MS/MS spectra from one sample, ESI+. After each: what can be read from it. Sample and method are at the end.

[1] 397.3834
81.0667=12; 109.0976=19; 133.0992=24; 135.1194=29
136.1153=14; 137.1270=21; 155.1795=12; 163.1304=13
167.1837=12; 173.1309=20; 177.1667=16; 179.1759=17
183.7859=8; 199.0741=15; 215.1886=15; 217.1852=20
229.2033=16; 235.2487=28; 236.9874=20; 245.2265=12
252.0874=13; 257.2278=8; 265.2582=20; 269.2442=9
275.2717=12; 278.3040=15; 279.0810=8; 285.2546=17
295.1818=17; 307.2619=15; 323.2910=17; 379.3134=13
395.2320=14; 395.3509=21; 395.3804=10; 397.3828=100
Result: Ion formula probably C29H49+. A better scan would help confirm this. Some main peaks are unassigned, so the spectrum may be mixed. Retention time: 500 s.

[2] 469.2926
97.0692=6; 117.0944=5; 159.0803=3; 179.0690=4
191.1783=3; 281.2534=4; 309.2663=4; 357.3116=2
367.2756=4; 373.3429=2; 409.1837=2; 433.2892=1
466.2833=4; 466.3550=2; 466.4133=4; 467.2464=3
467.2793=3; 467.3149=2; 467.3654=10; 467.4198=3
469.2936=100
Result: Composition C27H42NaO5+; not identified further. This ion alone may not settle the call. Retention time: 502 s.

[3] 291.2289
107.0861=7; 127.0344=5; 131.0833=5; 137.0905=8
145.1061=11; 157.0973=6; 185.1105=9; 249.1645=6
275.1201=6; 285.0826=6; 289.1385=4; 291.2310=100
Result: Composition C17H32NaO2+; not identified further. This ion alone may not settle the call. Retention time: 491 s.

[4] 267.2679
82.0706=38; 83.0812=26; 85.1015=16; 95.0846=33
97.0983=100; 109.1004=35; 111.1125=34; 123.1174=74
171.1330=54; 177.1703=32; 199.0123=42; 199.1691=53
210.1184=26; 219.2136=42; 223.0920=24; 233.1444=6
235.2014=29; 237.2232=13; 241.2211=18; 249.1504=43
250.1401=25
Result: Ion formula probably C18H35O+. Some main peaks are unassigned, so the spectrum may be mixed. Retention time: 493 s.

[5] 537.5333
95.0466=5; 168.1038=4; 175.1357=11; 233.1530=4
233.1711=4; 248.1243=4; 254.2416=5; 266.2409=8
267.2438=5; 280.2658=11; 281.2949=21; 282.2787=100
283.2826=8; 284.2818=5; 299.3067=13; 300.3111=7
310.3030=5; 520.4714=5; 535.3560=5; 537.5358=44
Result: Ion formula probably C34H69N2O2+. Retention time: 503 s.
Ranked candidates for C34H68N2O2 [M+H]+: N-[2-(hexadecanoylamino)ethyl]hexadecanamide, CCCCCCCCCCCCCCCC(=O)NCCNC(=O)CCCCCCCCCCCCCCC 29% | not listed 71%

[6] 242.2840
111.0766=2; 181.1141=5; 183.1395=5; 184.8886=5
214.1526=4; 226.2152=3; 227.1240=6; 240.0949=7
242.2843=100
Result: Ion formula probably C16H36N+. Retention time: 493 s.

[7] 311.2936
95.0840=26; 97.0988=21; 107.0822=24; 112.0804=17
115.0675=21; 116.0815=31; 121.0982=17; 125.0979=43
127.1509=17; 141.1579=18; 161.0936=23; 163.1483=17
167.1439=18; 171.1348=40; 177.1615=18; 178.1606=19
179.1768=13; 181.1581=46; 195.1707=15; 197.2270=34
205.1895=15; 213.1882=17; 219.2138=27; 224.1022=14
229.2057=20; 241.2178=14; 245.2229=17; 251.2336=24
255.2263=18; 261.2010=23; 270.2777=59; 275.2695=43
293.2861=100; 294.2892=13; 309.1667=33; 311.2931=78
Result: Composition C20H39O2+; not identified further. Some main peaks are unassigned, so the spectrum may be mixed. Retention time: 497 s.

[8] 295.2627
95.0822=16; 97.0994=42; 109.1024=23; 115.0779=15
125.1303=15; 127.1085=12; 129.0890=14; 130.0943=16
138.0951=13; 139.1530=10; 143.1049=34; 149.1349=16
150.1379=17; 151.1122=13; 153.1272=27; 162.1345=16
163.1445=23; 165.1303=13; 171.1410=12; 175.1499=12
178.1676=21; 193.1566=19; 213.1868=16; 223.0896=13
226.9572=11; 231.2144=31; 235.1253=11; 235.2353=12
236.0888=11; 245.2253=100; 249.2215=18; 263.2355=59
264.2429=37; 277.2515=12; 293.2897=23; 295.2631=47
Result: Losses from the precursor: H2O to 277.2515, CH4O to 263.2355, C2H6O to 249.2215. Tentatively the lipid FA 18:2 methyl ester (C19H34O2, [M+H]+). Retention time: 496 s.

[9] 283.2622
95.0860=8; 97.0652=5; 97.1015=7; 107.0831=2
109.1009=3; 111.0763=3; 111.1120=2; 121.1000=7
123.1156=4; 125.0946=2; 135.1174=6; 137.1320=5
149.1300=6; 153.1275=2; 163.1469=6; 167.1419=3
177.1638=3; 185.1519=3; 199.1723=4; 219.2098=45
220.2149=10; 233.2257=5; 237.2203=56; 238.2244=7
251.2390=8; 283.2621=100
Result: Losses from the precursor: C2H6O to 237.2203. Ion C18H35O2+, likely [M+H]+ of C18H34O2; structure open. Class: Fatty Acyls. Retention time: 503 s.

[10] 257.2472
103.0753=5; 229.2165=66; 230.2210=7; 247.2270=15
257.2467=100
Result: Losses from the precursor: C2H4 to 229.2165. [M+H]+ of C16H32O2; a weak lead is Ethyl myristate, CCCCCCCCCCCCCC(=O)OCC or something close to it. Class: Fatty Acyls. Retention time: 496 s.
Ranked candidates for C16H32O2 [M+H]+: Ethyl myristate, CCCCCCCCCCCCCC(=O)OCC 70% | not listed 30%

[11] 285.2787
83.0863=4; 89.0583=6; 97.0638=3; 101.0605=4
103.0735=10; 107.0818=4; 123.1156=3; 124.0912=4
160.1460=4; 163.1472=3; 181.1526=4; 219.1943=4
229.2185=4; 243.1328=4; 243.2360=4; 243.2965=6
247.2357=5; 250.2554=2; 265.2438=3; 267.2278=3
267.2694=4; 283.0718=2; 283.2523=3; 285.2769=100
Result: Losses from the precursor: H2O to 267.2694. Ion C18H37O2+, likely [M+H]+ of C18H36O2; structure open. Retention time: 492 s.

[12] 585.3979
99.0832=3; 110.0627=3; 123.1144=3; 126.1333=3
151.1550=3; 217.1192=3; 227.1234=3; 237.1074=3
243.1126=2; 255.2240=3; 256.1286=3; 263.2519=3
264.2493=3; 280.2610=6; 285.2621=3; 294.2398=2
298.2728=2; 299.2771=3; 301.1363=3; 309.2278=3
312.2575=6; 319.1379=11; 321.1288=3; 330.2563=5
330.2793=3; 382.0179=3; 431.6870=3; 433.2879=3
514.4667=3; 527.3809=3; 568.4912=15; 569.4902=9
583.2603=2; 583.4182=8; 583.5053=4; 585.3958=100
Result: Composition C30H58NaO9+; not identified further. A better scan would help confirm this. Retention time: 488 s.

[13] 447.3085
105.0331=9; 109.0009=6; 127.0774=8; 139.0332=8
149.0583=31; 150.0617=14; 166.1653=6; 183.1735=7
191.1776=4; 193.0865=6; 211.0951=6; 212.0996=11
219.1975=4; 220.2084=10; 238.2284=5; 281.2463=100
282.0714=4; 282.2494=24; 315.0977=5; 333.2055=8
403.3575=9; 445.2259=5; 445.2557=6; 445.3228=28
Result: Ion formula probably C27H43O5+. Retention time: 505 s.

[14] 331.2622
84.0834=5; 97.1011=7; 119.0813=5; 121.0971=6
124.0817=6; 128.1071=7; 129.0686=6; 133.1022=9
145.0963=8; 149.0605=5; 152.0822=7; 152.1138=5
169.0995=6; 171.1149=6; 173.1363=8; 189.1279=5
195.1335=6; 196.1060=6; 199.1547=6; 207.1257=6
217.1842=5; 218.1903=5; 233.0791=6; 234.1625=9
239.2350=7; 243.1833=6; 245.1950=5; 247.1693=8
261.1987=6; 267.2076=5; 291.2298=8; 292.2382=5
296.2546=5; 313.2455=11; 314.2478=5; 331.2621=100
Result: Ion formula probably C22H35O2+. Retention time: 490 s.

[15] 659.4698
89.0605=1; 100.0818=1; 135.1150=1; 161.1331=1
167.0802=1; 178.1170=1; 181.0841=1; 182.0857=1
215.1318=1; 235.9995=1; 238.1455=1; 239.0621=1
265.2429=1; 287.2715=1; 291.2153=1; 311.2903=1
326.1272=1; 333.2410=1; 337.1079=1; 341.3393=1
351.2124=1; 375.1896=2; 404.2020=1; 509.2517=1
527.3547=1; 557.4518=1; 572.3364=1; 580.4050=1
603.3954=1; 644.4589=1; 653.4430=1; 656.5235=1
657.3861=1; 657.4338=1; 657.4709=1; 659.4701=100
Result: Ion formula probably C34H68NaO10+. This ion alone may not settle the call. Retention time: 490 s.

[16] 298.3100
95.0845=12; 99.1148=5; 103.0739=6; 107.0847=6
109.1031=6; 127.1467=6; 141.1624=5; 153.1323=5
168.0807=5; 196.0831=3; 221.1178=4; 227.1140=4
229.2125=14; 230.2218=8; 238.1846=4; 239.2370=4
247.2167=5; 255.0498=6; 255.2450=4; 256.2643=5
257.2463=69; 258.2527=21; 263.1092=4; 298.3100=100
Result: Ion formula probably C19H40NO+. Retention time: 498 s.

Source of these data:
Organism or sample type: Homo sapiens
MS platform: maXis
Preparation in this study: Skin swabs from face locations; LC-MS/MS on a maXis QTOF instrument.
Sample metadata: treatment: Colgate facial cleanser; time: day 1, 4 hours after first use; material: facial skin swab
Data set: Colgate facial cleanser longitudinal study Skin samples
